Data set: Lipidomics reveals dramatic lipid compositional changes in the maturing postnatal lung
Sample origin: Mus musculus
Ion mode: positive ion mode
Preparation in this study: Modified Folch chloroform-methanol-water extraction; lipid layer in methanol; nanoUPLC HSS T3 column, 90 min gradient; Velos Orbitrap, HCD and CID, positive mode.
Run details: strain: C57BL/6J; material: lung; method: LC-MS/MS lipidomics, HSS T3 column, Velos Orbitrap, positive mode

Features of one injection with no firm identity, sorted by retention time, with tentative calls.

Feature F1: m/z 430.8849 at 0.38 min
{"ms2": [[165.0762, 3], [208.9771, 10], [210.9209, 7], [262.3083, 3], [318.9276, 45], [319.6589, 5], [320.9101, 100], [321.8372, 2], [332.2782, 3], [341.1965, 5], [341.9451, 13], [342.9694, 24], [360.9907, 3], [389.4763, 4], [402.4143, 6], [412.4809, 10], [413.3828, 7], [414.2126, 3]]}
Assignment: Reads as inorganic or metal-containing ion. A better scan would help confirm this.

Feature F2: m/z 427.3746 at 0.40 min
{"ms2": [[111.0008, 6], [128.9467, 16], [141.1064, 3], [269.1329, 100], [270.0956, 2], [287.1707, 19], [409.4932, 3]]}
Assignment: Ion formula C26H51O4+; adduct and structure open. A better scan would help confirm this. Some main peaks are unassigned, so the spectrum may be mixed.

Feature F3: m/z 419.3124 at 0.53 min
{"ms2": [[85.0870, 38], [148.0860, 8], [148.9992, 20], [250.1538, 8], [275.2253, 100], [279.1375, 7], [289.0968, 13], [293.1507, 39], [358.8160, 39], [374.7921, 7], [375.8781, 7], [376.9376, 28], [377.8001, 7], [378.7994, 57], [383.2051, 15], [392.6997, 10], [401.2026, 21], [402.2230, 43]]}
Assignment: Best ion formula, uncertain: C26H43O4+. A better scan would help confirm this. Some main peaks are unassigned, so the spectrum may be mixed.
